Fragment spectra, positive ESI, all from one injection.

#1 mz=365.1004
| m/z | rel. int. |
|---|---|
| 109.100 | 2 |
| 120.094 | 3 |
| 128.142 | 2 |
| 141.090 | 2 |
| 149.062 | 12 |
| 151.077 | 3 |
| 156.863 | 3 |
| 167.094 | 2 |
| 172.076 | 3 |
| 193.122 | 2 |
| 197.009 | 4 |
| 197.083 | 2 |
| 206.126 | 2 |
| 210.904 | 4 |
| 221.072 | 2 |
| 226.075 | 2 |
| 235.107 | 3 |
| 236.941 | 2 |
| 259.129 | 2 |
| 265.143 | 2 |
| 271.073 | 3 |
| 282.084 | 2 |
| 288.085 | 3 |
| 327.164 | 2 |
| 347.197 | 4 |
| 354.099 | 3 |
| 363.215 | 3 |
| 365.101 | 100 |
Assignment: Ion formula probably C19H18NaO6+. This scan alone may not settle the call. RT 5.0 min.

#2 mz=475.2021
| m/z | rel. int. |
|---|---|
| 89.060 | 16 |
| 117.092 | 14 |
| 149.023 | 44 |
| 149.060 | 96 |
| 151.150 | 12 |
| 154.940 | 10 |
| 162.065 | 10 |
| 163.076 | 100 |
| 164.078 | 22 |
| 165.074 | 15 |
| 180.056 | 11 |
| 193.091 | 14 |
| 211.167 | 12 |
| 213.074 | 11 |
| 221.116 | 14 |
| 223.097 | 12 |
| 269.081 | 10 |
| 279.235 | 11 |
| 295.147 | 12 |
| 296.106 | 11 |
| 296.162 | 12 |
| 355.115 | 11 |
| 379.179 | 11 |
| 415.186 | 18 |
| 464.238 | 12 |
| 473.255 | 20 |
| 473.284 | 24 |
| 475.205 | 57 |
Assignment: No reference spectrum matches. No confident formula. Small ions: 117.092 C6H13O2+, 89.060 C4H9O2+. Commonly read as 89.060 (polyethylene glycol unit), though other structures fit. RT 5.0 min.

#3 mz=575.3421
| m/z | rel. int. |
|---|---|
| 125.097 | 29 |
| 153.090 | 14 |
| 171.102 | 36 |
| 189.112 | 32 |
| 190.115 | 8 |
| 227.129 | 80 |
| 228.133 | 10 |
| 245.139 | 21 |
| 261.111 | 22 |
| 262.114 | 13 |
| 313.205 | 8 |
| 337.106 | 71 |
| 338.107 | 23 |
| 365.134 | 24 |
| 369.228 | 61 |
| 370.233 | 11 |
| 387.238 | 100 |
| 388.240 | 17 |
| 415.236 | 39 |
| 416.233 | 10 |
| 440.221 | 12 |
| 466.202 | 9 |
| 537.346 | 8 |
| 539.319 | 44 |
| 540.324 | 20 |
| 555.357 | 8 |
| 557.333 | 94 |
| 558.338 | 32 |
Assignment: Ion formula probably C29H51O11+. RT 5.0 min.
Assigned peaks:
  125.097 = C8H13O+
  153.090 = C9H13O2+
  171.102 = C9H15O3+
  189.112 = C9H17O4+
  245.139 = C12H21O5+
  261.111 = C15H17O4+
  369.228 = C20H33O6+
  387.238 = C20H35O7+ loss of C9H16O4
  539.319 = C29H47O9+ loss of 2 H2O
  557.333 = C29H49O10+ loss of H2O

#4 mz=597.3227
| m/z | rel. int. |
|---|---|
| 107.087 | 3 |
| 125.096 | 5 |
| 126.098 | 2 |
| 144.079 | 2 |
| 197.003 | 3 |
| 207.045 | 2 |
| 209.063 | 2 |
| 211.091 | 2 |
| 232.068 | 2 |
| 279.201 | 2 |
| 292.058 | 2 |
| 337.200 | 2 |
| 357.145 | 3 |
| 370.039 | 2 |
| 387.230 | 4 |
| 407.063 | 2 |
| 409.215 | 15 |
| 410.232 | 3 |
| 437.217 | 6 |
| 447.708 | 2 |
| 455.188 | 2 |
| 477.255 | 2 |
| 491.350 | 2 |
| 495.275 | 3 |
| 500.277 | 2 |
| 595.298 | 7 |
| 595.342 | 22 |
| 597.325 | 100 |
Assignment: Composition C29H50NaO11+; not identified further. This scan alone may not settle the call. RT 5.0 min.

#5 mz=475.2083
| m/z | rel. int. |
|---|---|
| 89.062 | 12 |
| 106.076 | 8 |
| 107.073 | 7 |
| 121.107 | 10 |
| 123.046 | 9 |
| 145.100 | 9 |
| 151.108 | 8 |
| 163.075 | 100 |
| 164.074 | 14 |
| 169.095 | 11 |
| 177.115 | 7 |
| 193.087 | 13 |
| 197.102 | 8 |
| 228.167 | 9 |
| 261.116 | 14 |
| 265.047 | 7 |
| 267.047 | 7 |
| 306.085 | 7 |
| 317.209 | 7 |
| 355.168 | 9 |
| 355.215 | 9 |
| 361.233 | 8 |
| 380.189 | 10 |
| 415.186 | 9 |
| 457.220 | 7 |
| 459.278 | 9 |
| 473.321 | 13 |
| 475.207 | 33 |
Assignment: Ion formula probably C27H32NaO6+. RT 5.0 min.
Ranked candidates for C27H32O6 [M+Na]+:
  CC(=O)OC1CCC2(C)C3=CCC4(C)C(C(C)=O)CCC4C34C=CC2(C1)C1C(=O)OC(=O)C14, p=20%
  none of these, p=80%
Assigned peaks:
  151.108 = C8H16NaO+
  163.075 = C10H11O2+
  193.087 = C11H13O3+
  197.102 = C7H17O6+
  265.047 = C14H10NaO4+
  355.168 = C25H23O2+ loss of C2H9NaO4
  415.186 = C25H28NaO4+ loss of C2H4O2
  475.207 = C27H32NaO6+ precursor

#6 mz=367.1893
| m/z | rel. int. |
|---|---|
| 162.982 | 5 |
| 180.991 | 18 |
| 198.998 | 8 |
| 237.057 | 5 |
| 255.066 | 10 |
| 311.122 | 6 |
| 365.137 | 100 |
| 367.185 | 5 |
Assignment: Ion formula probably C16H32O7P+. This scan alone may not settle the call. Much of the strong signal is not assigned to this ion. RT 5.0 min.

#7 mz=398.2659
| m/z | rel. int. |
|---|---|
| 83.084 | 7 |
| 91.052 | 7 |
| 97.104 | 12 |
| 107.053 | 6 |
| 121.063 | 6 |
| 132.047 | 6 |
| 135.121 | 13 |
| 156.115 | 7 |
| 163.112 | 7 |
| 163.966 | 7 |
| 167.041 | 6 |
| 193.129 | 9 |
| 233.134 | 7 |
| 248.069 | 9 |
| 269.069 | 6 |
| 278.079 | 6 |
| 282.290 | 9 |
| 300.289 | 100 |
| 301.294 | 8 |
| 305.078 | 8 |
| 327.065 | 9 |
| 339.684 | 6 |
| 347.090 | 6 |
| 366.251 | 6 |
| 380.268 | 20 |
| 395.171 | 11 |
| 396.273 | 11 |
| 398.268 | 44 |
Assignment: Likely the lipid SPBP 18:0;O3 (C18H40NO6P, [M+H]+). RT 5.0 min.
Assigned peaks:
  163.112 = C11H15O+
  300.289 = C18H38NO2+ loss of H3PO4
  398.268 = C18H41NO6P+ precursor

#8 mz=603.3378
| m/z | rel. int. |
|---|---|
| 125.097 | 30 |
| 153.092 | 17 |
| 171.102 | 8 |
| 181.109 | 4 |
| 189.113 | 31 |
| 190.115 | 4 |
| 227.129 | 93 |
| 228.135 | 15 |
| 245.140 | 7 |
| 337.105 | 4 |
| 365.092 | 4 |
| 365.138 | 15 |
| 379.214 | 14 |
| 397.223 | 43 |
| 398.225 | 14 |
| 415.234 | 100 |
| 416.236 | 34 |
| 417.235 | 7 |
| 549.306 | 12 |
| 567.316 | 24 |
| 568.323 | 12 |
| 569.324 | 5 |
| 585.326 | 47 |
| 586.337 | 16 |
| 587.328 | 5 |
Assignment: Ion formula probably C30H51O12+. RT 5.1 min.
Assigned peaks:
  153.092 = C9H13O2+
  227.129 = C12H19O4+
  397.223 = C21H33O7+
  415.234 = C21H35O8+ loss of C9H16O4
  549.306 = C30H45O9+ loss of 3 H2O
  567.316 = C30H47O10+ loss of 2 H2O
  568.323 = C30H48O10+•
  585.326 = C30H49O11+ loss of H2O
  586.337 = C30H50O11+•

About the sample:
Sample origin: Homo sapiens
Acquired on: maXis
Run details: material: feces
Data set: Danone fermentation study
Keywords: fecal, fermentation, fermented foods
MassIVE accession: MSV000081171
